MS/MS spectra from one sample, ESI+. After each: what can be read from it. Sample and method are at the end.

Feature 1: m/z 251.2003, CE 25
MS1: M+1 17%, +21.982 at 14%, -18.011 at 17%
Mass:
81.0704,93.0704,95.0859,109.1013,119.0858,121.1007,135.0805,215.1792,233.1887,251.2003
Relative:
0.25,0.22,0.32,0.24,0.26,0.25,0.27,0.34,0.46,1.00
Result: Ion formula C16H27O2+; adduct and structure open. Estimated probability 1.00. It comes off at 3.8 min.
Peak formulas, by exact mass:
81.0704 C6H9+
93.0704 C7H9+
95.0859 C7H11+
109.1013 C8H13+
119.0858 C9H11+
121.1007 C9H13+
135.0805 C9H11O+
215.1792 C16H23+ loss of 2 H2O
251.2003 precursor

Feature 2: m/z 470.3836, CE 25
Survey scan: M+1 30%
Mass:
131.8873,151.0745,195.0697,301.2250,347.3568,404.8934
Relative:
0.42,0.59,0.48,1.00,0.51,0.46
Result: Tentative composition C27H52NO5+. Another ion of the same compound would help confirm this. It comes off at 3.8 min.

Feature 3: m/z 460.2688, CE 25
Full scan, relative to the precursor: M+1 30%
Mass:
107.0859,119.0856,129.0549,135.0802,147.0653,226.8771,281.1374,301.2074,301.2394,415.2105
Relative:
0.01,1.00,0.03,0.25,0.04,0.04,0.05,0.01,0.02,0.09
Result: Candidate ion formulas, none certain: C26H38NO6+ (score 0.88, explains 79%). Under C26H38NO6+: main product ions: 415.2105 C24H31O6+, 147.0653 C6H11O4+, 135.0802 C9H11O+, 119.0856 C9H11+. It comes off at 3.8 min.

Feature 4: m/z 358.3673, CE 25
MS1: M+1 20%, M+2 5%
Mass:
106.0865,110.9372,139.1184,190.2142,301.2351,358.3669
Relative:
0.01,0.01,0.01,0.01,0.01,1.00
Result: Tentative composition C22H48NO2+. It comes off at 3.9 min.

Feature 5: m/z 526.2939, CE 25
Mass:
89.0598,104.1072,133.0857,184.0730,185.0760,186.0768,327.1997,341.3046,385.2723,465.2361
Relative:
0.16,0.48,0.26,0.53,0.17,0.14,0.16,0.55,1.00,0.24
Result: Tentative composition C27H45NO7P+. Likely class: Glycerophospholipids. Estimated probability 0.75. The spectrum may be mixed. It comes off at 3.9 min.
Peak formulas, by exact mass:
104.1072 C5H14NO+
184.0730 C5H15NO4P+
327.1997 C24H25N+•
341.3046 C21H41O3+

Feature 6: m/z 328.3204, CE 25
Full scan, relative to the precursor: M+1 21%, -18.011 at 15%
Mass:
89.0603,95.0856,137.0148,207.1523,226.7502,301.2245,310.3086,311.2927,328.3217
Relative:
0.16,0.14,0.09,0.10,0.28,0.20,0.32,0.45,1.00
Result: Ion formula C20H42NO2+; adduct and structure open. It comes off at 3.9 min.

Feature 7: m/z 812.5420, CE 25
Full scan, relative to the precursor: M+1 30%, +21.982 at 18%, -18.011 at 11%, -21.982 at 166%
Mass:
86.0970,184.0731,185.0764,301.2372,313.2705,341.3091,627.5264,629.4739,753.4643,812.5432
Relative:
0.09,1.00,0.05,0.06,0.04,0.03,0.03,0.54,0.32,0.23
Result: [M+H]+ of C44H78NO10P; a weak lead is CCCCCC=CCC1OC1CCCCCCCC(=O)OC(COC(=O)CCCCCCCCc1oc(CCC)c(C)c1C)COP(=O)([O-])OCC[N+](C)(C)C or something close to it. Likely class: Glycerophospholipids. Estimated probability 0.50. It comes off at 3.9 min.
Peak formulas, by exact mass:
86.0970 C5H12N+
184.0731 C5H15NO4P+
301.2372 C17H33O4+
812.5432 precursor

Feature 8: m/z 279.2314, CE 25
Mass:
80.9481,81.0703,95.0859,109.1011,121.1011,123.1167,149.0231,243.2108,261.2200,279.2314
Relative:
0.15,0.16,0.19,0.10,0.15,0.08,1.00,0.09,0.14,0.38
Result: Ion formula C18H31O2+; adduct and structure open. The spectrum may be mixed. It comes off at 3.9 min.

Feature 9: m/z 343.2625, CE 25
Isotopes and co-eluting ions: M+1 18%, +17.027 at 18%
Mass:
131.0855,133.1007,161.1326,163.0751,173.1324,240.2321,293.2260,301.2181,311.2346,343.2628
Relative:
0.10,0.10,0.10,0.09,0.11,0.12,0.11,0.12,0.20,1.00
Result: Ion formula C23H35O2+; adduct and structure open. Estimated probability 0.96. It comes off at 3.9 min.
Peak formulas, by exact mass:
131.0855 C10H11+
133.1007 C10H13+
161.1326 C12H17+
163.0751 C10H11O2+
173.1324 C13H17+
293.2260 C22H29+ loss of CH6O2
301.2181 C20H29O2+ loss of C3H6
343.2628 precursor

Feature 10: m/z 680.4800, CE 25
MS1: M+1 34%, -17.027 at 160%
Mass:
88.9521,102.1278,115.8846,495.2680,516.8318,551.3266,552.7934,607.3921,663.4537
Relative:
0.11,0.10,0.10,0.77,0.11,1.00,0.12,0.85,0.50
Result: Ion formula C42H67NO4P+; adduct and structure open. Likely class: Organic phosphoric acids and derivatives. Estimated probability 0.91. It comes off at 3.9 min.
Peak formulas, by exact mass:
495.2680 C30H40O4P+
607.3921 C38H56O4P+ loss of C4H11N
663.4537 C42H64O4P+ loss of NH3

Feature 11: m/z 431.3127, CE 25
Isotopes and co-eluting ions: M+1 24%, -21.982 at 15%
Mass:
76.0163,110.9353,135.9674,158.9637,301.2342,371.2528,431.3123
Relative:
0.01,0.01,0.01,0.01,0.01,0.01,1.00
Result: Tentative composition C25H44NaO4+. Another ion of the same compound would help confirm this. It comes off at 4.0 min.

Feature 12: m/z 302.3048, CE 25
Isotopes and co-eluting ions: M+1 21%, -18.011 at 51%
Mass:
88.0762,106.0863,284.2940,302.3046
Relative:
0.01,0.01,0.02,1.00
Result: Ion formula C18H40NO2+; adduct and structure open. Estimated probability 1.00. It comes off at 4.0 min.

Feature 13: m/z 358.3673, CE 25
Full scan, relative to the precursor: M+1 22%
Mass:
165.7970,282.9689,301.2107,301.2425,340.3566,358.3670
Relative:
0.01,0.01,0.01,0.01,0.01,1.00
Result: Ion formula C22H48NO2+; adduct and structure open. It comes off at 4.0 min.

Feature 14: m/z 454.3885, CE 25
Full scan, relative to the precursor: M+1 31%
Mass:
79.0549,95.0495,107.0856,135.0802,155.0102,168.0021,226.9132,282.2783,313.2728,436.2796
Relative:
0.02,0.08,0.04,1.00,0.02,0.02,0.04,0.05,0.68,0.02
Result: Tentative composition C27H52NO4+. This spectrum alone may not be enough to confirm it. Estimated probability 0.56. It comes off at 4.0 min.
Peak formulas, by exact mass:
95.0495 C6H7O+
135.0802 C9H11O+

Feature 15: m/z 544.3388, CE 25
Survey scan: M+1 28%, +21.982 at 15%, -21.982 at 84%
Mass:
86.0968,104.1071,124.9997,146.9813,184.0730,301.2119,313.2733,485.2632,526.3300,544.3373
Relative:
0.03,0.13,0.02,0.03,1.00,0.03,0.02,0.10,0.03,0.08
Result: Likely the lipid LPC 20:4 (C28H50NO7P, [M+H]+). Estimated probability 0.90. It comes off at 4.0 min.
Peak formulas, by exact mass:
104.1071 C5H14NO+
184.0730 C5H15NO4P+
544.3373 precursor

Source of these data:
Sample origin: Mus musculus
Instrument: Thermo Q Exactive Plus Orbitrap
Genotype: wild type
Time: 3 h NAC
Material: liver
Treatment: 24 h fasting then N-acetylcysteine
Method: positive mode, reversed phase C18
Sample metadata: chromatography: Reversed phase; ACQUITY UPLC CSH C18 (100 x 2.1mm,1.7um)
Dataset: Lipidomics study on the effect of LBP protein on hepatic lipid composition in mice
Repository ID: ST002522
